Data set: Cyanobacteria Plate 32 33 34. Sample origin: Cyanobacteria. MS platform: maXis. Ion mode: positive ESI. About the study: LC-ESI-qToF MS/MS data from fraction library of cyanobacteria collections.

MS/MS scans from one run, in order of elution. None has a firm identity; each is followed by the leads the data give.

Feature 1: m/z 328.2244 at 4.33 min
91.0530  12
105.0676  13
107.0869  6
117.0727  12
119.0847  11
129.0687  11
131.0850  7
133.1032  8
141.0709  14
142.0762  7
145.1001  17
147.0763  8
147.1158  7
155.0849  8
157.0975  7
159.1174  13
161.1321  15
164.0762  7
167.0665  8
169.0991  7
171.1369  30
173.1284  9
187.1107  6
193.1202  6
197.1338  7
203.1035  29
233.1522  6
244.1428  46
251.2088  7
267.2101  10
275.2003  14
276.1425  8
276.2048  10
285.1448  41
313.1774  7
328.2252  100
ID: Small ions: 161.1321 C12H17+, 159.1174 C12H15+, 155.0849 C12H11+, 147.0763 C5H11N2O3+, 131.0850 C10H11+. Formula: undetermined. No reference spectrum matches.

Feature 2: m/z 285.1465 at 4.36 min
91.0535  5 <C7H7+>
105.0721  8
109.1065  3
115.0527  19
117.0695  100 <C9H9+>
131.0852  39 <C10H11+>
133.0996  3
173.1326  27 <C13H17+>
175.1486  14 <C13H19+>
184.1693  4
218.1529  3
268.1740  5
285.1455  16 <C16H22NaO3+ precursor>
ID: Best ion formula, uncertain: C16H22NaO3+. Confidence 0.65.

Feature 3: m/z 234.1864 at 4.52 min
104.0490  3 <C7H6N+>
105.0342  37 <C7H5O+>
105.0702  1
106.0368  4
122.0601  4 <C7H8NO+>
123.0649  1
172.0953  1
178.1232  9 <C11H16NO+ loss of C4H8>
234.1862  100 <C15H24NO+ precursor>
ID: Tentatively N,N-dibutylbenzamide, CCCCN(CCCC)C(=O)c1ccccc1 (C15H23NO, [M+H]+). Confidence 0.51.
Chance of each structure for C15H23NO [M+H]+: 0.51 N,N-dibutylbenzamide, CCCCN(CCCC)C(=O)c1ccccc1; 0.49 not listed

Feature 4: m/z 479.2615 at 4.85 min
259.1311  6
275.1236  5 <C14H20NaO4+>
359.2186  39 <C20H32NaO4+>
360.2231  12
379.1681  8
479.2598  100 <C24H40NaO8+ precursor>
ID: Best ion formula, uncertain: C24H40NaO8+. Confidence 0.81.

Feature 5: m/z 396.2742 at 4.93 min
103.0526  4
105.0704  6 <C8H9+>
106.0714  3
107.0479  3
109.0654  3
109.1016  3
111.0446  3
119.0847  3
123.0781  7
133.0649  42 <C9H9O+>
133.0998  8
134.0672  3
151.0747  100 <C9H11O2+>
152.0794  8
153.0802  6
161.1316  12 <C12H17+>
162.1342  3
169.0841  5
179.0699  3
179.1447  13
197.1532  4 <C12H21O2+>
205.0958  3
229.1832  6
235.1591  4
281.1354  3
296.2946  8 <C19H38NO+ loss of C3O4>
297.2965  3
347.2216  7 <C21H31O4+ loss of CH7NO>
396.2701  3 <C22H38NO5+ precursor>
ID: C22H38NO5+; most likely C22H34O5 as [M+NH4]+. No structure assigned. Confidence 0.87.

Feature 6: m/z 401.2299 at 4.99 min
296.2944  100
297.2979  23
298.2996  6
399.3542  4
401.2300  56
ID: Ion formula C22H34NaO5+; adduct and structure open. Another ion of the same compound would help confirm this. Some main peaks are unassigned, so the spectrum may be mixed.

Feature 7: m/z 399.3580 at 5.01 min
296.2956  100 <C19H38NO+>
297.2984  21
298.2996  2
399.3603  8 <C23H47N2O3+ precursor>
ID: Likely pendecamaine, CCCCCCCCCCCCCCCC(=O)NCCC[N+](C)(C)CC(=O)[O-] or a close isomer (C23H46N2O3, [M+H]+). Confidence 0.80.
Chance of each structure for C23H46N2O3 [M+H]+: 0.80 pendecamaine, CCCCCCCCCCCCCCCC(=O)NCCC[N+](C)(C)CC(=O)[O-]; 0.20 not listed

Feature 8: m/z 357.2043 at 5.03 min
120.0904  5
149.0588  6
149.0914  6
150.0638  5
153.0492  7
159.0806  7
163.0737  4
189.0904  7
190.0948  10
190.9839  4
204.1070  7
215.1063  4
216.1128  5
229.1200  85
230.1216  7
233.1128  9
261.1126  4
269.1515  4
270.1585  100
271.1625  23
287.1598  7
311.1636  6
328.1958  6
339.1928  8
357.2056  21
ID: Small ions: 149.0914 C5H13N2O3+. Candidate ion formulas, none certain: C18H25N6O2+ (74% of fragment height). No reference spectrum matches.

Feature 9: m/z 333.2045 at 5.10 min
105.0709  8 <C8H9+>
115.0550  9 <C9H7+>
117.0713  7
131.0854  7 <C10H11+>
133.1013  7 <C10H13+>
135.0759  19
149.0573  7 <C7H10NaO2+>
157.0978  7
161.0946  8 <C9H14NaO+>
163.0740  8
167.0672  5 <C7H12NaO3+>
169.1016  8 <C13H13+>
199.1441  7
204.1112  100
205.0835  5 <C10H14NaO3+>
205.1169  12
207.1036  5
221.1158  7
236.1030  21
243.1686  5
245.1113  15
246.1157  7
247.1336  13
275.1964  5 <C16H28NaO2+ loss of C2H2O2>
292.2258  9
333.2029  10 <C18H30NaO4+ precursor>
ID: C18H30NaO4+; most likely C18H30O4 as [M+Na]+. No structure assigned. This scan alone may not settle the call. Confidence 0.72.

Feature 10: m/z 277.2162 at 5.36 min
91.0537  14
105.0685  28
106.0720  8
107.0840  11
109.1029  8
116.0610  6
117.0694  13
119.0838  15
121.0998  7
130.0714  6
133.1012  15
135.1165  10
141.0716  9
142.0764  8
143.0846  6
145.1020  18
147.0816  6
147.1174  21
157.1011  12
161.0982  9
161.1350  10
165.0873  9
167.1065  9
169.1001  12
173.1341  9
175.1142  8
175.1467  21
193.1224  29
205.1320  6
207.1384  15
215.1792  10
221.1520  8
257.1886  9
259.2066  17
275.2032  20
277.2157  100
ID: Ion formula C18H29O2+; adduct and structure open.

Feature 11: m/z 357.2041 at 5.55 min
121.0661  17
122.0705  5
133.0848  6
139.0743  5 <C8H11O2+>
147.0825  7
165.0910  17 <C10H13O2+>
166.0962  8
190.0950  6
191.0678  28 <C9H12NaO3+>
192.0695  5
209.1146  6 <C10H18NaO3+>
227.1288  100 <C12H19O4+>
228.1302  14
230.1275  6
231.1016  12 <C14H15O3+>
271.1320  4
311.1654  4
317.2172  6
339.1935  7 <C20H28NaO3+ loss of H2O>
357.2002  7 <C20H30NaO4+ precursor>
ID: C20H30NaO4+; most likely C20H30O4 as [M+Na]+. No structure assigned. This scan alone may not settle the call. Confidence 0.76.

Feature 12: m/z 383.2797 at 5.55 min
121.0651  14 <C8H9O+>
123.0766  3
147.0800  3
150.0686  5
165.0912  14 <C10H13O2+>
177.1143  6
209.1156  11
210.1176  5
227.1248  5
233.1888  8 <C16H25O+>
271.1525  100 <C14H23O5+>
272.1575  14
273.1600  6
277.2177  6 <C18H29O2+>
364.0714  4
383.2755  10 <C22H39O5+ precursor>
ID: Tentatively Triton X-45(n=4), CC(C)(C)CC(C)(C)c1ccc(OCCOCCOCCOCCO)cc1 (C22H38O5, [M+H]+). Confidence 0.69.
Chance of each structure for C22H38O5 [M+H]+: 0.69 Triton X-45(n=4), CC(C)(C)CC(C)(C)c1ccc(OCCOCCOCCOCCO)cc1; 0.04 CCCCCC(C)(C)c1ccc(OCCOCCOCCOCCO)cc1; 0.27 not listed

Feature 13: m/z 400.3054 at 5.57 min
121.0637  7 <C8H9O+>
133.0865  4
147.0733  2
149.1400  4
165.0906  8 <C10H13O2+>
177.1143  3
183.0991  3
209.1191  2
227.1283  5 <C12H19O4+>
233.1876  6
271.1530  100 <C14H23O5+>
272.1581  16
273.1598  4
277.2167  3
296.2941  13 <C19H38NO+>
297.2986  4
383.2785  25 <C22H39O5+ loss of NH3>
384.2827  11
400.3017  4 <C22H42NO5+ precursor>
ID: Tentatively Triton X-45(n=4), CC(C)(C)CC(C)(C)c1ccc(OCCOCCOCCOCCO)cc1 (C22H38O5, [M+NH4]+). Confidence 0.66.
Chance of each structure for C22H38O5 [M+NH4]+: 0.66 Triton X-45(n=4), CC(C)(C)CC(C)(C)c1ccc(OCCOCCOCCOCCO)cc1; 0.03 CCCCCC(C)(C)c1ccc(OCCOCCOCCOCCO)cc1; 0.31 not listed

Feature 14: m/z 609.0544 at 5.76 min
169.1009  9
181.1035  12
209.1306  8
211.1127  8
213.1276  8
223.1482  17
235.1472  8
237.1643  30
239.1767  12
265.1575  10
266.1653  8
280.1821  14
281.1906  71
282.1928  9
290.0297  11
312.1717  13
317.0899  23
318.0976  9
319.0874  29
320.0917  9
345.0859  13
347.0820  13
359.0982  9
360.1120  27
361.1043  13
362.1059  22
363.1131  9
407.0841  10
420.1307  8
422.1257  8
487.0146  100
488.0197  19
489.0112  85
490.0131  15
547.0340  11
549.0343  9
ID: Small ions: 169.1009 C13H13+. Formula: undetermined. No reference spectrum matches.

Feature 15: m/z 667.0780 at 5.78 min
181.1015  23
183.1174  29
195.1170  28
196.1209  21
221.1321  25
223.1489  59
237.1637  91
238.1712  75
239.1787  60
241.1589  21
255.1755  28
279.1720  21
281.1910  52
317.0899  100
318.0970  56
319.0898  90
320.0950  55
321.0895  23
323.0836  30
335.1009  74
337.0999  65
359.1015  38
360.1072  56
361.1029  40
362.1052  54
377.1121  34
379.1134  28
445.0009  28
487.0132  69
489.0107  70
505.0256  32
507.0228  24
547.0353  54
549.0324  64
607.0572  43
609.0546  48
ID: Losses from the precursor: C2H4O2 to 607.0572, C6H10O5 to 505.0256, C6H12O6 to 487.0132. Formula: undetermined. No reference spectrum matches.
